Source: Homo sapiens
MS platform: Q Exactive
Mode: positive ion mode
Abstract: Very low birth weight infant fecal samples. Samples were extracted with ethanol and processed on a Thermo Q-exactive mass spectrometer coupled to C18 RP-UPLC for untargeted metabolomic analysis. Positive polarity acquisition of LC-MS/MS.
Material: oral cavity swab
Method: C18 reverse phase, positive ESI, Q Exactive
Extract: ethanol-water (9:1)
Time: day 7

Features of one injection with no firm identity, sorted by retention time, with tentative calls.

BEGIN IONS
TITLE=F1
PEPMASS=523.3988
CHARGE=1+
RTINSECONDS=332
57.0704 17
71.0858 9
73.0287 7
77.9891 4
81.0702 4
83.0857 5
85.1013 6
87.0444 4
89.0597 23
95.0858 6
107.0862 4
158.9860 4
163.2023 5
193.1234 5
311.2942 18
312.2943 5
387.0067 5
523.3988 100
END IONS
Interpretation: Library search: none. Tentative formulas, best first: C31H55O6+, score 0.76. If right, neutral C31H54O6, [M+H]+. Under C31H55O6+: fragments: 311.2942 C20H39O2+, 193.1234 C12H17O2+, 107.0862 C8H11+, 95.0858 C7H11+, 87.0444 C4H7O2+, 85.1013 C6H13+, 83.0857 C6H11+, 81.0702 C6H9+, 73.0287 C3H5O2+, 71.0858 C5H11+, 57.0704 C4H9+.

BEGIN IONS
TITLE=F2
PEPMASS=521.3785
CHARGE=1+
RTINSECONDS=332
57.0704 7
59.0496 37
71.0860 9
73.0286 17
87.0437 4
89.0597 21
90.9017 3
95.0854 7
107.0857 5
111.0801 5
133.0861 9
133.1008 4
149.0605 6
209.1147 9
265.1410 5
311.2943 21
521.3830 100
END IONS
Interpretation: Best ion formula, uncertain: C29H54NaO6+.
Fragment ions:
  521.3830 C29H54NaO6+ precursor
  311.2943 C20H39O2+
  265.1410 C13H22NaO4+
  209.1147 C10H18NaO3+
  149.0605 C9H9O2+
  111.0801 C7H11O+
  107.0857 C8H11+
  95.0854 C7H11+
  87.0437 C4H7O2+
  73.0286 C3H5O2+
  71.0860 C5H11+
  59.0496 C3H7O+
  57.0704 C4H9+

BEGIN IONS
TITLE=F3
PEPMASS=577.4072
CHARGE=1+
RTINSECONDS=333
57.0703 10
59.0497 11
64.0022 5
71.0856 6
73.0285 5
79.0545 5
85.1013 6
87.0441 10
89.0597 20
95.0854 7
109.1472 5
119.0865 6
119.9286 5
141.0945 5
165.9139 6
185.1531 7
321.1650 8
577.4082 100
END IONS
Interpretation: Best ion formula, uncertain: C34H57O7+. This scan alone may not settle the call. Confidence 0.75.
Fragment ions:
  577.4082 C34H57O7+ precursor
  185.1531 C11H21O2+
  119.0865 C9H11+
  95.0854 C7H11+
  87.0441 C4H7O2+
  85.1013 C6H13+
  79.0545 C6H7+
  73.0285 C3H5O2+
  71.0856 C5H11+
  59.0497 C3H7O+
  57.0703 C4H9+

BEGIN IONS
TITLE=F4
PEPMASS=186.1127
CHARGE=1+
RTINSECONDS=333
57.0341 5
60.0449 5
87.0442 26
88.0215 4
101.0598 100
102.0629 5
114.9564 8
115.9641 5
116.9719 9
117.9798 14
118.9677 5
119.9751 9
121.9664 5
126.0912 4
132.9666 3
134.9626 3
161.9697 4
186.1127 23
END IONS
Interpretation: Best ion formula, uncertain: C9H16NO3+. Confidence 0.63.
Fragment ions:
  186.1127 C9H16NO3+ precursor
  101.0598 C5H9O2+ (loss of C4H7NO)
  87.0442 C4H7O2+ (loss of C5H9NO)
  60.0449 C2H6NO+
  57.0341 C3H5O+

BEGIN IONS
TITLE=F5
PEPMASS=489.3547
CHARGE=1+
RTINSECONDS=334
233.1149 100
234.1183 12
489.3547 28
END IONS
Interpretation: C28H50NaO5+; most likely C28H50O5 as [M+Na]+. No structure assigned. Confidence 0.87.
Fragment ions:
  489.3547 C28H50NaO5+ precursor
  233.1149 C12H18NaO3+

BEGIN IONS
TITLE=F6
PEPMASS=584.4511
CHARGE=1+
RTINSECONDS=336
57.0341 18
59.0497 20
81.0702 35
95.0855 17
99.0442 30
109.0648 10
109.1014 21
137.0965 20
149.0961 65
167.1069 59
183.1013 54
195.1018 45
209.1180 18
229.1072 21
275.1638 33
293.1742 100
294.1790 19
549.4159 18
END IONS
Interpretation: Best ion formula, uncertain: C33H62NO7+. Confidence 0.58.
Fragment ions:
  549.4159 C33H57O6+ (loss of H2O + NH3)
  293.1742 C17H25O4+
  275.1638 C17H23O3+
  229.1072 C11H17O5+
  209.1180 C12H17O3+
  195.1018 C11H15O3+
  183.1013 C10H15O3+
  167.1069 C10H15O2+
  137.0965 C9H13O+
  109.1014 C8H13+
  109.0648 C7H9O+
  99.0442 C5H7O2+
  95.0855 C7H11+
  81.0702 C6H9+
  59.0497 C3H7O+
  57.0341 C3H5O+

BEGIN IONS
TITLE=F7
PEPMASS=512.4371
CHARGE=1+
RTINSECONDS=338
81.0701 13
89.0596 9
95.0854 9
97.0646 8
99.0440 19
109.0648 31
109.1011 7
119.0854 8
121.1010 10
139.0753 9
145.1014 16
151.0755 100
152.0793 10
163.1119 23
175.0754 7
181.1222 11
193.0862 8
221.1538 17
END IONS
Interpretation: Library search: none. No confident formula. Small ions: 145.1014 C11H13+, 119.0854 C9H11+, 109.1011 C8H13+, 95.0854 C7H11+, 89.0596 C4H9O2+, 81.0701 C6H9+.

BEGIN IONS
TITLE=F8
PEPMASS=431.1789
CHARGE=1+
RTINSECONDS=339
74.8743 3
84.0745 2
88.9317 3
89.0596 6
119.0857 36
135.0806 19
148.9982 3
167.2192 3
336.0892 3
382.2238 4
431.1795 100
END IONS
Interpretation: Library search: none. Tentative formulas, best first: C20H28N2NaO7+, score 0.10. Small ions: 119.0857 C9H11+, 89.0596 C4H9O2+.

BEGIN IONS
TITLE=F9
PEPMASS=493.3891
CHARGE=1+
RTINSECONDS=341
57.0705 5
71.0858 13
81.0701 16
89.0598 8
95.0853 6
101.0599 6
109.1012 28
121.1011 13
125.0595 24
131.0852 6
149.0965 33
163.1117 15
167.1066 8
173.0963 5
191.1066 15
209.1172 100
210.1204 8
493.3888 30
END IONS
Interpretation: Best ion formula, uncertain: C30H53O5+. This ion alone may not settle the call. Confidence 0.55.
Fragment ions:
  493.3888 C30H53O5+ precursor
  209.1172 C12H17O3+
  191.1066 C12H15O2+
  173.0963 C12H13O+
  167.1066 C10H15O2+
  163.1117 C11H15O+
  131.0852 C10H11+
  125.0595 C7H9O2+
  109.1012 C8H13+
  101.0599 C5H9O2+
  95.0853 C7H11+
  81.0701 C6H9+
  71.0858 C5H11+
  57.0705 C4H9+

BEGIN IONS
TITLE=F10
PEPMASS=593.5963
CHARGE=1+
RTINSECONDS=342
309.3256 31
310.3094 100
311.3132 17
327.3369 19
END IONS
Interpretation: Likely CCCCCCCCCCCCCCCCCC(=O)NCCNC(=O)CCCCCCCCCCCCCCCCC or a close isomer (C38H76N2O2, [M+H]+). Confidence 0.75.
Ranked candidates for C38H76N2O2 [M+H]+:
  CCCCCCCCCCCCCCCCCC(=O)NCCNC(=O)CCCCCCCCCCCCCCCCC (0.75)
  none of these (0.25)
Fragment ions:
  327.3369 C20H43N2O+
  310.3094 C20H40NO+
  309.3256 C20H41N2+

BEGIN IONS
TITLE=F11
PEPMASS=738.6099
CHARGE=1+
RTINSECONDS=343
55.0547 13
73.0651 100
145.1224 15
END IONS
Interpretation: Best ion formula, uncertain: C40H84NO10+. This ion alone may not settle the call. Confidence 0.69.
Fragment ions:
  145.1224 C8H17O2+
  73.0651 C4H9O+
  55.0547 C4H7+

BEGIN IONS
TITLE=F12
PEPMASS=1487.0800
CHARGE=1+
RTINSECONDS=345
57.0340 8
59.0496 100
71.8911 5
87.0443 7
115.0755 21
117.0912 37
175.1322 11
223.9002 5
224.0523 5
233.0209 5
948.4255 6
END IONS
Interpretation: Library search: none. No confident formula. Small ions: 87.0443 C4H7O2+, 59.0496 C3H7O+, 57.0340 C3H5O+.

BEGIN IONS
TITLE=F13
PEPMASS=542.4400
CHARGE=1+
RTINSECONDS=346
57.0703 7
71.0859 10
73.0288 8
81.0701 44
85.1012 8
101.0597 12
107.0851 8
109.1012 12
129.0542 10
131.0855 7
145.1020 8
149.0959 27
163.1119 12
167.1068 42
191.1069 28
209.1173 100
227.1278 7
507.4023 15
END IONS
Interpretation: C31H60NO6+; most likely C31H56O6 as [M+NH4]+. No structure assigned. Confidence 0.73.
Fragment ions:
  507.4023 C31H55O5+ (loss of H2O + NH3)
  227.1278 C12H19O4+
  209.1173 C12H17O3+
  191.1069 C12H15O2+
  167.1068 C10H15O2+
  163.1119 C11H15O+
  145.1020 C11H13+
  131.0855 C10H11+
  129.0542 C6H9O3+
  109.1012 C8H13+
  107.0851 C8H11+
  101.0597 C5H9O2+
  85.1012 C6H13+
  81.0701 C6H9+
  73.0288 C3H5O2+
  71.0859 C5H11+
  57.0703 C4H9+

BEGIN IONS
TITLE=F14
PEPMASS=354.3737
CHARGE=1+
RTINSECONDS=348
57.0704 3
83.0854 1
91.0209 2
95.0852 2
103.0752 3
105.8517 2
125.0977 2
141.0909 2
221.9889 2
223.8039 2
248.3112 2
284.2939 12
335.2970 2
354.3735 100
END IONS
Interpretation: Best ion formula, uncertain: C23H48NO+. Confidence 0.64.
Fragment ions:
  354.3735 C23H48NO+ precursor
  284.2939 C18H38NO+ (loss of C5H10)
  95.0852 C7H11+
  83.0854 C6H11+
  57.0704 C4H9+

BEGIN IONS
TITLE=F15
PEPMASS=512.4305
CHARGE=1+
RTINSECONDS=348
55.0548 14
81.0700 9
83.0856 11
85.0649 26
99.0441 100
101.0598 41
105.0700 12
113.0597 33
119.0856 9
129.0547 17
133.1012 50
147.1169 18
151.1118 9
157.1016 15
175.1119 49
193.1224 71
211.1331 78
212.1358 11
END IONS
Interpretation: C30H58NO5+; most likely C30H54O5 as [M+NH4]+. No structure assigned. Confidence 0.77.
Fragment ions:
  211.1331 C12H19O3+
  193.1224 C12H17O2+
  175.1119 C12H15O+
  157.1016 C12H13+
  151.1118 C10H15O+
  147.1169 C11H15+
  129.0547 C6H9O3+
  119.0856 C9H11+
  113.0597 C6H9O2+
  105.0700 C8H9+
  101.0598 C5H9O2+
  99.0441 C5H7O2+
  85.0649 C5H9O+
  83.0856 C6H11+
  81.0700 C6H9+
  55.0548 C4H7+

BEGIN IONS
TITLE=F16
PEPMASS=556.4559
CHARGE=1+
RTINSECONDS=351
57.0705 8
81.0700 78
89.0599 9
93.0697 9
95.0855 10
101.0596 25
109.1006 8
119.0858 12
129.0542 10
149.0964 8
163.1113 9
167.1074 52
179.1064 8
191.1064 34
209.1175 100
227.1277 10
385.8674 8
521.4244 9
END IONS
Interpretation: C32H62NO6+; most likely C32H58O6 as [M+NH4]+. No structure assigned. This scan alone may not settle the call. Confidence 0.77.
Fragment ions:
  227.1277 C12H19O4+
  209.1175 C12H17O3+
  191.1064 C12H15O2+
  179.1064 C11H15O2+
  167.1074 C10H15O2+
  163.1113 C11H15O+
  129.0542 C6H9O3+
  119.0858 C9H11+
  109.1006 C8H13+
  101.0596 C5H9O2+
  95.0855 C7H11+
  93.0697 C7H9+
  81.0700 C6H9+
  57.0705 C4H9+

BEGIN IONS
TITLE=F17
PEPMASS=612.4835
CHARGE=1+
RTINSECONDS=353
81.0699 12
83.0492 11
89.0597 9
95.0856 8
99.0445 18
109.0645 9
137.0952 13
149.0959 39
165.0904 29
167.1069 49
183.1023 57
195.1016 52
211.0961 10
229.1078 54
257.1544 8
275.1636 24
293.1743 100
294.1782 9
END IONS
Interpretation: Best ion formula, uncertain: C35H66NO7+. Confidence 0.58.
Fragment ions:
  293.1743 C17H25O4+
  275.1636 C17H23O3+
  257.1544 C17H21O2+
  229.1078 C11H17O5+
  211.0961 C11H15O4+
  195.1016 C11H15O3+
  183.1023 C10H15O3+
  167.1069 C10H15O2+
  165.0904 C10H13O2+
  137.0952 C9H13O+
  109.0645 C7H9O+
  99.0445 C5H7O2+
  95.0856 C7H11+
  83.0492 C5H7O+
  81.0699 C6H9+

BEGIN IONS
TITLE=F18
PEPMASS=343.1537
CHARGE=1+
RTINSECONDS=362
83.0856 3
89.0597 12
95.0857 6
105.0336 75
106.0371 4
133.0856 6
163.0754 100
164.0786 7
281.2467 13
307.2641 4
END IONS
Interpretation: [M+H]+ of C20H22O5; best candidate, uncertain: Di(propylene glycol) dibenzoate, CC(COCC(C)OC(=O)c1ccccc1)OC(=O)c1ccccc1. Confidence 0.59.
Ranked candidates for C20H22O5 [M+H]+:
  Di(propylene glycol) dibenzoate, CC(COCC(C)OC(=O)c1ccccc1)OC(=O)c1ccccc1 (0.59)
  2-(2-benzoyloxypropoxy)propyl benzoate, CC(COC(=O)c1ccccc1)OCC(C)OC(=O)c1ccccc1 (0.11)
  3-(3-benzoyloxypropoxy)propyl benzoate, O=C(OCCCOCCCOC(=O)c1ccccc1)c1ccccc1 (0.10)
  2-(1-benzoyloxypropan-2-yloxy)propyl benzoate, CC(COC(=O)c1ccccc1)OC(C)COC(=O)c1ccccc1 (0.09)
  none of these (0.11)
Fragment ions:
  163.0754 C10H11O2+
  105.0336 C7H5O+
  95.0857 C7H11+

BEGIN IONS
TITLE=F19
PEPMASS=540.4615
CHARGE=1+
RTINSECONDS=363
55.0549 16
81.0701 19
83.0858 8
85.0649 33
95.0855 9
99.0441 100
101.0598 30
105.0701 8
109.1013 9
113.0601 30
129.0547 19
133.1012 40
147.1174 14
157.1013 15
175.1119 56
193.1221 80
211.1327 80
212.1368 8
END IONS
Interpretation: Best ion formula, uncertain: C32H62NO5+. Confidence 0.58.
Fragment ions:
  211.1327 C12H19O3+
  193.1221 C12H17O2+
  175.1119 C12H15O+
  157.1013 C12H13+
  147.1174 C11H15+
  129.0547 C6H9O3+
  113.0601 C6H9O2+
  109.1013 C8H13+
  105.0701 C8H9+
  101.0598 C5H9O2+
  99.0441 C5H7O2+
  95.0855 C7H11+
  85.0649 C5H9O+
  83.0858 C6H11+
  81.0701 C6H9+
  55.0549 C4H7+

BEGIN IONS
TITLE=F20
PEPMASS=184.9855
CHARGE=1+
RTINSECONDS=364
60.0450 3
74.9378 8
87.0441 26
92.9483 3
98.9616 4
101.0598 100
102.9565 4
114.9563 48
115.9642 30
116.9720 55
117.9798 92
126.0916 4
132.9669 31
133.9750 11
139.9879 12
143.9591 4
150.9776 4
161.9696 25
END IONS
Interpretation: Likely inorganic or metal-containing ion. Confidence 0.80.

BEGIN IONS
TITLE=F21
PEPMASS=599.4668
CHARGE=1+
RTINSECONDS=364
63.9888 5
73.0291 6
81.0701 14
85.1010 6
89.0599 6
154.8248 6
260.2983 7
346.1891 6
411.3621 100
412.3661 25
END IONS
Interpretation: C38H63O5+; most likely C38H62O5 as [M+H]+. No structure assigned. Class: Steroids and steroid derivatives. Confidence 0.77.
Ranked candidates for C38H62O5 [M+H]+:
  CCC(CCC(C)C1CCC2C3C(=O)C=C4CC(OC(=O)CCCCCCCC(=O)O)CCC4(C)C3CCC12C)C(C)C (in silico) (0.13)
  CCCCCCCCCCCCC=CC12C(=O)OC3(C)OC4(C)OC(=O)C(=CC1CCCCCCCCCCCC)C4C32 (0.06)
  none of these (0.81)
Fragment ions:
  411.3621 C29H47O+
  85.1010 C6H13+
  81.0701 C6H9+
  73.0291 C3H5O2+

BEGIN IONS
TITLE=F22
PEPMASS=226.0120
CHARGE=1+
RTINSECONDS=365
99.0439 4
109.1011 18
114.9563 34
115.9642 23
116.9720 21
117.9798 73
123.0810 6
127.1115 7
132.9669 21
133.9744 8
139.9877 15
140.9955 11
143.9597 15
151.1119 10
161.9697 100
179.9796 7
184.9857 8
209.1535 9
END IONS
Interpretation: Likely inorganic or metal-containing ion. Confidence 0.80.

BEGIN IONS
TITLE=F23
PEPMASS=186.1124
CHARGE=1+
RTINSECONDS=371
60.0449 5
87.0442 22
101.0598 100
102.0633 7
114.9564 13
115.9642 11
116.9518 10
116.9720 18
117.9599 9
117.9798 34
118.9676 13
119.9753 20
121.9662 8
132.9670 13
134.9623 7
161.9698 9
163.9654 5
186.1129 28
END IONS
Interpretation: Best ion formula, uncertain: C9H16NO3+.

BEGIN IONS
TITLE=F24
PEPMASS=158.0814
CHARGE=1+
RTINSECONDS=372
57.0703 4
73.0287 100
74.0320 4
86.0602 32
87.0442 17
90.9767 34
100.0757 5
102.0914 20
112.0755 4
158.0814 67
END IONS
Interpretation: Best ion formula, uncertain: C7H12NO3+. Confidence 0.81.
Fragment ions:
  158.0814 C7H12NO3+ precursor
  112.0755 C6H10NO+ (loss of CH2O2)
  102.0914 C5H12NO+ (loss of C2O2)
  100.0757 C5H10NO+ (loss of C2H2O2)
  87.0442 C4H7O2+ (loss of C3H5NO)
  86.0602 C4H8NO+ (loss of C3H4O2)
  73.0287 C3H5O2+ (loss of C4H7NO)
  57.0703 C4H9+

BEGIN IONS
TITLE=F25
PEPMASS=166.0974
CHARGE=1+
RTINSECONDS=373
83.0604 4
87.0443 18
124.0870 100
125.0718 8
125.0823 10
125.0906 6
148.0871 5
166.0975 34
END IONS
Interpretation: C8H12N3O+; most likely C8H11N3O as [M+H]+. No structure assigned. Confidence 0.88.
Ranked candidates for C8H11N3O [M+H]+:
  N-(2,5-dimethylpyrimidin-4-yl)acetamide, CC(=O)Nc1nc(C)ncc1C (in silico) (0.09)
  CC(=O)Nc1cnc(C)nc1C (in silico) (0.04)
  CC(=O)Nc1nc(C)cnc1C (in silico) (0.04)
  none of these (0.83)
Fragment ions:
  166.0975 C8H12N3O+ precursor
  148.0871 C8H10N3+ (loss of H2O)
  125.0718 C6H9N2O+ (loss of C2H3N)
  124.0870 C6H10N3+ (loss of C2H2O)
